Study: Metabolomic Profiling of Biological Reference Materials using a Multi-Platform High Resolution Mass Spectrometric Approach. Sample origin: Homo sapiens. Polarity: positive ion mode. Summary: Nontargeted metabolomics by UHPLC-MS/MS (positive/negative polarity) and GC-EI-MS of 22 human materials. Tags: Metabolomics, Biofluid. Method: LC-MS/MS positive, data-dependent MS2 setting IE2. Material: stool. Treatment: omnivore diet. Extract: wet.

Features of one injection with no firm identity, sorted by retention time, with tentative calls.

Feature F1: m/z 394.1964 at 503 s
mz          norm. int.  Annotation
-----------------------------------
219.1487    999         C13H19N2O+ (loss of C6H9NO5)
120.0806    940         C8H10N+
72.0807     462         C4H10N+
295.1284    432         C14H19N2O5+ (loss of C5H9NO)
247.1435    334         C14H19N2O2+ (loss of C5H9NO4)
148.0602    190         C5H10NO4+
394.2006    72          C19H28N3O6+ precursor
86.0964     43          C5H12N+
Tentatively Val-Phe-Glu, CC(C)C(N)C(=O)NC(Cc1ccccc1)C(=O)NC(CCC(=O)O)C(=O)O or a related isomer (C19H27N3O6, [M+H]+). Class: Polypeptides.
Chance of each structure for C19H27N3O6 [M+H]+: Val-Phe-Glu, CC(C)C(N)C(=O)NC(Cc1ccccc1)C(=O)NC(CCC(=O)O)C(=O)O (69%) | Phe-Val-Glu, CC(C)C(NC(=O)C(N)Cc1ccccc1)C(=O)NC(CCC(=O)O)C(=O)O (4%) | none of these (27%)

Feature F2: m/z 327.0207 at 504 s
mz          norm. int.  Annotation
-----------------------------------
261.0071    999
309.0103    785         C11H9N4O3S2+ (loss of H2O)
233.0122    380         C9H5N4O2S+ (loss of C2H6O2S)
164.0928    190
309.1793    60
[M+H]+ of C11H10N4O4S2; best candidate, uncertain: Hirudonucleodisulfide b, CSc1c(C(O)CO)sc2nc3[nH]c(=O)[nH]c(=O)c3nc12. Class: Pteridines and derivatives.
Chance of each structure for C11H10N4O4S2 [M+H]+: Hirudonucleodisulfide b, CSc1c(C(O)CO)sc2nc3[nH]c(=O)[nH]c(=O)c3nc12 (67%) | none of these (33%)

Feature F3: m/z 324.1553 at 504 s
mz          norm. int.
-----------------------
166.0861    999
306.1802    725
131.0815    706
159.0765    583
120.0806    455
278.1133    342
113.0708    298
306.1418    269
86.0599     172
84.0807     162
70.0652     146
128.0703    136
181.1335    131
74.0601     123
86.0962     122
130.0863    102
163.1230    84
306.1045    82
Losses from the precursor: C2H6O to 278.1133. By mass alone: 166.0861 C9H12NO2+, 163.1230 C10H15N2+, 159.0765 C6H11N2O3+, 131.0815 C5H11N2O2+, 130.0863 C6H12NO2+, 128.0703 C6H10NO2+, 120.0806 C8H10N+, 113.0708 C5H9N2O+, 86.0962 C5H12N+, 86.0599 C4H8NO+, 84.0807 C5H10N+, 74.0601 C3H8NO+, 70.0652 C4H8N+. Formula: undetermined. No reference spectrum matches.

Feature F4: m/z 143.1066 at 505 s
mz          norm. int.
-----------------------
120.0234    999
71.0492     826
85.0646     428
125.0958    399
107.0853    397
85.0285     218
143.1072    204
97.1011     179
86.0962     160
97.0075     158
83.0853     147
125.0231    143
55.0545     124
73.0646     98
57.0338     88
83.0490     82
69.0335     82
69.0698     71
Losses from the precursor: H2O to 125.0958, 2 H2O to 107.0853, CH2O2 to 97.1011, C2H4O2 to 83.0853. By mass alone: 125.0958 C8H13O+, 97.1011 C7H13+, 86.0962 C5H12N+, 85.0646 C5H9O+, 85.0285 C4H5O2+, 83.0853 C6H11+, 83.0490 C5H7O+, 73.0646 C4H9O+, 71.0492 C4H7O+, 69.0698 C5H9+, 69.0335 C4H5O+, 57.0338 C3H5O+, 55.0545 C4H7+. Formula: undetermined. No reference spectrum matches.

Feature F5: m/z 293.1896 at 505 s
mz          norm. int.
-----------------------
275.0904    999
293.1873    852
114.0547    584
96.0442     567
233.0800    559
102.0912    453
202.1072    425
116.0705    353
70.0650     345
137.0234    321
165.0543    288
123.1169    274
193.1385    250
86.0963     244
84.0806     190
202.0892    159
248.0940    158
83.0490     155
By mass alone: 123.1169 C9H15+, 116.0705 C5H10NO2+, 102.0912 C5H12NO+, 86.0963 C5H12N+, 84.0806 C5H10N+, 83.0490 C5H7O+, 70.0650 C4H8N+. Formula: undetermined. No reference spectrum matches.

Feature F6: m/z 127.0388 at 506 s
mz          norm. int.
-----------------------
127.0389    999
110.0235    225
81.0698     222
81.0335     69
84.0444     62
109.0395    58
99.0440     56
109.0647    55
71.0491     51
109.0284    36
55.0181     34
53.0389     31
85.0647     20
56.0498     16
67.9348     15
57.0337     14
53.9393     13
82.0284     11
Composition C6H7O3+; not identified further.

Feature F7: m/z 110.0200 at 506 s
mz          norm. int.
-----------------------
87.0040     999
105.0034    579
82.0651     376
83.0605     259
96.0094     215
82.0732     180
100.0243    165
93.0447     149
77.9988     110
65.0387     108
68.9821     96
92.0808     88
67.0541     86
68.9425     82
Probably not a sample metabolite as such: magnesium adduct ion, MgC2H4N3O+. This scan alone may not settle the call.

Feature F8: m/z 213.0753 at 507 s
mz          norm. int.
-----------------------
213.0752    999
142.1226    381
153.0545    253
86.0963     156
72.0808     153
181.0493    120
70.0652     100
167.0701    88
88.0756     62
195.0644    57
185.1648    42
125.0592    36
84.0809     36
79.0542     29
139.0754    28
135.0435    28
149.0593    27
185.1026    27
Losses from the precursor: H2O to 195.0644, CH4O to 181.0493, CH2O2 to 167.0701, C2H4O2 to 153.0545. By mass alone: 167.0701 C9H11O3+, 153.0545 C8H9O3+, 139.0754 C8H11O2+, 125.0592 C7H9O2+, 79.0542 C6H7+, 70.0652 C4H8N+. Formula: undetermined. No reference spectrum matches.

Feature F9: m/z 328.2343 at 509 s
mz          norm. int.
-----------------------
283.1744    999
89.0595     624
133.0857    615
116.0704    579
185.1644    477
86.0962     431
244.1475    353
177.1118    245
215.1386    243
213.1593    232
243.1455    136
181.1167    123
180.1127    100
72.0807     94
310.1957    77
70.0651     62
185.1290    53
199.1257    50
By mass alone: 116.0704 C5H10NO2+, 89.0595 C4H9O2+, 86.0962 C5H12N+, 72.0807 C4H10N+, 70.0651 C4H8N+. Formula: undetermined. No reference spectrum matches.

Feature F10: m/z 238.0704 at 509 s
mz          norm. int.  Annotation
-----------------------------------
142.0496    999         C6H8NO3+ (loss of C5H4O2)
114.0548    266         C5H8NO2+ (loss of C6H4O3)
192.1493    185
164.0702    155         C9H10NO2+ (loss of C2H2O3)
192.0651    155         C10H10NO3+ (loss of CH2O2)
238.0703    101         C11H12NO5+ precursor
84.0442     78          C4H6NO+ (loss of C7H6O4)
170.0445    63          C7H8NO4+ (loss of C4H4O)
220.0943    30
[M+H]+ of C11H11NO5; best candidate, uncertain: O=C(CN1C(=O)CCC1C(=O)O)c1ccco1. Class: Carboxylic acids and derivatives.
Chance of each structure for C11H11NO5 [M+H]+: O=C(CN1C(=O)CCC1C(=O)O)c1ccco1 (50%) | none of these (50%)

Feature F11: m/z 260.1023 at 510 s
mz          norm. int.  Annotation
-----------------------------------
260.1025    999         C13H14N3O3+ precursor
141.0656    503         C6H9N2O2+ (loss of C7H5NO)
232.1075    371         C12H14N3O2+ (loss of CO)
120.0441    169         C7H6NO+ (loss of C6H8N2O2)
214.0526    75
132.0443    39          C8H6NO+ (loss of C5H8N2O2)
158.0597    32          C10H8NO+ (loss of C3H6N2O2)
217.0965    26          C12H13N2O2+ (loss of HNCO)
84.0806     25          C5H10N+ (loss of C8H4N2O3)
113.0708    18
160.0751    17
Ion formula probably C13H14N3O3+.

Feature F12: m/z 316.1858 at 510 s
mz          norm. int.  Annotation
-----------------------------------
116.0704    999         C5H10NO2+
173.1282    596         C8H17N2O2+ (loss of C6H9NO3)
216.1226    555         C10H18NO4+ (loss of C4H8N2O)
70.0651     166         C4H8N+
176.0915    163         C7H14NO4+ (loss of C7H12N2O)
201.1230    133         C9H17N2O3+ (loss of C5H9NO2)
86.0963     126         C5H12N+
159.0651    50          C7H11O4+ (loss of C7H15N3O)
185.0916    34
84.0806     31
Ion C14H26N3O5+, likely [M+H]+ of C14H25N3O5; structure open.
Chance of each structure for C14H25N3O5 [M+H]+: Ser-Ile-Pro, CCC(C)C(NC(=O)C(N)CO)C(=O)N1CCCC1C(=O)O (22%) | Ser-Leu-Pro, CC(C)CC(NC(=O)C(N)CO)C(=O)N1CCCC1C(=O)O (17%) | none of these (61%)

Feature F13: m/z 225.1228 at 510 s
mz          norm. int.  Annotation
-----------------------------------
161.1071    999         C10H13N2+ (loss of CH2O2 + H2O)
134.0963    581         C9H12N+ (loss of C2H5NO3)
197.1281    314         C10H17N2O2+ (loss of CO)
225.1258    258
179.1175    198         C10H15N2O+ (loss of CH2O2)
197.0920    99          C9H13N2O3+ (loss of C2H4)
84.0807     91          C5H10N+ (loss of C6H7NO3)
151.0863    84          C8H11N2O+ (loss of C3H6O2)
130.0861    77          C6H12NO2+ (loss of C5H5NO)
179.0814    38
162.0907    31
[M+H]+ of C11H16N2O3; best candidate, uncertain: 2-amino-6-(2-formylpyrrol-1-yl)hexanoic acid, NC(CCCCn1cccc1C=O)C(=O)O.
Chance of each structure for C11H16N2O3 [M+H]+: 2-amino-6-(2-formylpyrrol-1-yl)hexanoic acid, NC(CCCCn1cccc1C=O)C(=O)O (52%) | none of these (48%)

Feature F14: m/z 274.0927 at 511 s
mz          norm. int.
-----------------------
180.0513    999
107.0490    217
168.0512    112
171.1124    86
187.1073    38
By mass alone: 107.0490 C7H7O+. Candidate ion formulas, none certain: C12H20NO2S2+ (score 0.09, explains 69%). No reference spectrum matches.

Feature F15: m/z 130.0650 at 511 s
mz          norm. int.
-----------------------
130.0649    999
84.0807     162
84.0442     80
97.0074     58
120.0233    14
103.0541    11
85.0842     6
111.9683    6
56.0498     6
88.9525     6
Ion formula probably C9H8N+.

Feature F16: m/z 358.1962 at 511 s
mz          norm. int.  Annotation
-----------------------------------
116.0704    999         C5H10NO2+
215.1385    469         C10H19N2O3+ (loss of C6H9NO3)
70.0651     184         C4H8N+
86.0963     157         C5H12N+
197.1281    156         C10H17N2O2+ (loss of C6H11NO4)
243.1327    137         C11H19N2O4+ (loss of C5H9NO2)
215.1580    101
358.2001    91          C16H28N3O6+ precursor
225.1228    52          C11H17N2O3+ (loss of C5H11NO3)
197.1472    48
117.0738    47
214.1547    45          C10H20N3O2+ (loss of C6H8O4)
198.1314    41
225.1424    41
72.0809     41          C4H10N+
209.0916    40
102.0547    37
132.1016    36
Tentatively Ile-Glu-Pro, CCC(C)C(N)C(=O)NC(CCC(=O)O)C(=O)N1CCCC1C(=O)O or a related isomer (C16H27N3O6, [M+H]+). Class: Carboxylic acids and derivatives.
Chance of each structure for C16H27N3O6 [M+H]+: Glu-Leu-Pro, CC(C)CC(NC(=O)C(N)CCC(=O)O)C(=O)N1CCCC1C(=O)O (9%) | Ile-Glu-Pro, CCC(C)C(N)C(=O)NC(CCC(=O)O)C(=O)N1CCCC1C(=O)O (5%) | Leu-Glu-Pro, CC(C)CC(N)C(=O)NC(CCC(=O)O)C(=O)N1CCCC1C(=O)O (4%) | Glu-Ile-Pro, CCC(C)C(NC(=O)C(N)CCC(=O)O)C(=O)N1CCCC1C(=O)O (3%) | none of these (79%)

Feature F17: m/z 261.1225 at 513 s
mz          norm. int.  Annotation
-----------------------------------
261.1231    999         C14H17N2O3+ precursor
145.0970    192         C6H13N2O2+ (loss of C8H4O)
70.0651     184         C4H8N+ (loss of C10H9NO3)
128.0704    142         C6H10NO2+ (loss of C8H7NO)
136.0755    137         C8H10NO+ (loss of C6H7NO2)
243.1696    102
175.0864    71          C10H11N2O+ (loss of C4H6O2)
116.0704    66          C5H10NO2+ (loss of C9H7NO)
215.1181    53          C13H15N2O+ (loss of CH2O2)
233.1294    49
107.0490    49          C7H7O+ (loss of C7H10N2O2)
226.1431    46
158.0599    37          C10H8NO+ (loss of C4H9NO2)
163.1073    36
155.0814    35          C7H11N2O2+ (loss of C7H6O)
219.0651    29
86.0963     29          C5H12N+ (loss of C9H5NO3)
100.0755    27          C5H10NO+ (loss of C9H7NO2)
Ion formula probably C14H17N2O3+.

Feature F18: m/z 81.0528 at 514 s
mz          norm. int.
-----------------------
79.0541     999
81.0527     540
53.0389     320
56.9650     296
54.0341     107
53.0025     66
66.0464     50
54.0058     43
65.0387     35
Formula: undetermined. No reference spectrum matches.

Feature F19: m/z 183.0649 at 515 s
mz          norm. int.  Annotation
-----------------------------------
165.0543    999         C9H9O3+ (loss of H2O)
137.0595    822         C8H9O2+ (loss of CH2O2)
123.0438    193         C7H7O2+ (loss of C2H4O2)
183.0641    160         C9H11O4+ precursor
141.0543    55          C7H9O3+ (loss of C2H2O)
141.0656    55
113.9634    44
123.0802    34
159.9693    33
138.0909    30
[M+H]+ of C9H10O4; best candidate, uncertain: 3,5-Dihydroxyphenylpropionoic acid, O=C(O)CCc1cc(O)cc(O)c1.
Chance of each structure for C9H10O4 [M+H]+: 3,5-Dihydroxyphenylpropionoic acid, O=C(O)CCc1cc(O)cc(O)c1 (61%) | none of these (39%)

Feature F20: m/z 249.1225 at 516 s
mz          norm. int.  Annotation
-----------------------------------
178.0859    999         C10H12NO2+ (loss of C3H5NO)
249.1233    787         C13H17N2O3+ precursor
188.0696    257         C11H10NO2+ (loss of C2H7NO)
120.0804    203         C8H10N+ (loss of C5H7NO3)
221.1061    201
146.0962    168         C10H12N+ (loss of C3H5NO3)
110.0712    159
203.0817    152         C11H11N2O2+ (loss of C2H6O)
176.0813    124
84.0805     81          C5H10N+ (loss of C8H7NO3)
92.0799     66
159.0914    64          C10H11N2+ (loss of C3H6O3)
132.0803    62          C9H10N+ (loss of C4H7NO3)
149.1060    58
232.0606    57
175.0867    54          C10H11N2O+ (loss of C3H6O2)
231.1134    53          C13H15N2O2+ (loss of H2O)
193.0963    52          C10H13N2O2+ (loss of C3H4O)
Ion C13H17N2O3+, likely [M+H]+ of C13H16N2O3; structure open. This scan alone may not settle the call.
Chance of each structure for C13H16N2O3 [M+H]+: CC(N)C(=O)N1Cc2ccccc2CC1C(=O)O (23%) | CNCC(=O)N1Cc2ccccc2CC1C(=O)O (3%) | none of these (74%)

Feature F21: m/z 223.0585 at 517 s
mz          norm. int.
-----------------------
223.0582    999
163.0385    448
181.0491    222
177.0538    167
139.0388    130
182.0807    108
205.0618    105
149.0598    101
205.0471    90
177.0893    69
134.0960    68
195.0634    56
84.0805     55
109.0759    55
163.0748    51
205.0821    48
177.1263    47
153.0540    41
Losses from the precursor: H2O to 205.0471, C2H2O to 181.0491, CH2O2 to 177.0538, C2H4O2 to 163.0385. By mass alone: 153.0540 C8H9O3+, 139.0388 C7H7O3+. Formula: undetermined. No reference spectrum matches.

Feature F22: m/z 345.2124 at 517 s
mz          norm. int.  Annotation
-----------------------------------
200.1391    999         C9H18N3O2+ (loss of C6H11NO3)
86.0963     430         C5H12N+
228.1339    275         C10H18N3O3+ (loss of C5H11NO2)
116.0704    163         C5H10NO2+
183.1127    138         C9H15N2O2+ (loss of C6H14N2O3)
232.1287    97          C9H18N3O4+ (loss of C6H11NO)
155.1174    83          C8H15N2O+ (loss of C7H14N2O4)
202.1264    68
118.0860    63          C5H12NO2+
345.2118    63          C15H29N4O5+ precursor
72.0807     59          C4H10N+
311.1604    52
201.1232    51          C9H17N2O3+ (loss of C6H12N2O2)
117.0740    42
141.1017    42          C7H13N2O+
215.1015    42          C9H15N2O4+ (loss of C6H14N2O)
211.1073    32
231.1700    31
Tentatively Asn-Ile-Val, CCC(C)C(NC(=O)C(N)CC(N)=O)C(=O)NC(C(=O)O)C(C)C or a related isomer (C15H28N4O5, [M+H]+).
Chance of each structure for C15H28N4O5 [M+H]+: Asn-Ile-Val, CCC(C)C(NC(=O)C(N)CC(N)=O)C(=O)NC(C(=O)O)C(C)C (29%) | Asn-Leu-Val, CC(C)CC(NC(=O)C(N)CC(N)=O)C(=O)NC(C(=O)O)C(C)C (7%) | none of these (64%)

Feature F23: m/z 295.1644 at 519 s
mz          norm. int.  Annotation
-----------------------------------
86.0963     999         C5H12N+
166.0860    182         C9H12NO2+ (loss of C6H11NO2)
120.0806    177         C8H10N+ (loss of C7H13NO4)
182.0809    98          C9H12NO3+ (loss of C6H11NO)
295.1643    65          C15H23N2O4+ precursor
69.0699     31
Tentatively H-Leu-Tyr-OH, CC(C)CC(N)C(=O)NC(Cc1ccc(O)cc1)C(=O)O or a related isomer (C15H22N2O4, [M+H]+). Class: Carboxylic acids and derivatives.
Chance of each structure for C15H22N2O4 [M+H]+: H-Leu-Tyr-OH, CC(C)CC(N)C(=O)NC(Cc1ccc(O)cc1)C(=O)O (55%) | Ile-Tyr, CCC(C)C(N)C(=O)NC(Cc1ccc(O)cc1)C(=O)O (11%) | none of these (34%)

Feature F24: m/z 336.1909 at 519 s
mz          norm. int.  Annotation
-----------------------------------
219.1489    999         C13H19N2O+ (loss of C4H7NO3)
120.0806    988         C8H10N+
142.0861    913         C7H12NO2+ (loss of C10H14N2O2)
72.0807     580         C4H10N+
143.0897    539
237.1229    398         C12H17N2O3+ (loss of C5H9NO)
247.1438    295         C14H19N2O2+ (loss of C3H7NO2)
336.1914    276         C17H26N3O4+ precursor
86.0963     214         C5H12N+
276.1414    190
70.0650     78          C4H8N+
116.0701    60          C5H10NO2+
290.1029    59
318.1334    56
84.0806     55          C5H10N+
290.1537    47
182.0834    43
290.1856    41          C16H24N3O2+ (loss of CH2O2)
Tentatively Val-Phe-Ala, CC(NC(=O)C(Cc1ccccc1)NC(=O)C(N)C(C)C)C(=O)O or a related isomer (C17H25N3O4, [M+H]+).
Chance of each structure for C17H25N3O4 [M+H]+: Val-Phe-Ala, CC(NC(=O)C(Cc1ccccc1)NC(=O)C(N)C(C)C)C(=O)O (60%) | Val-Ala-Phe, CC(NC(=O)C(N)C(C)C)C(=O)NC(Cc1ccccc1)C(=O)O (7%) | Phe-Val-Ala, CC(NC(=O)C(NC(=O)C(N)Cc1ccccc1)C(C)C)C(=O)O (7%) | none of these (26%)

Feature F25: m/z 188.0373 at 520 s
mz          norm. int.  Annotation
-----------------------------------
142.0319    999         C6H8NOS+ (loss of CH2O2)
188.0373    234         C7H10NO3S+ precursor
146.0598    146
114.0370    64          C5H8NS+ (loss of C2H2O3)
101.0596    60          C5H9O2+ (loss of C2HNOS)
84.0443     56          C4H6NO+ (loss of C3H4O2S)
100.0755    40          C5H10NO+ (loss of C2O2S)
142.1589    40
80.0494     33
88.1119     32
Ion formula probably C7H10NO3S+.
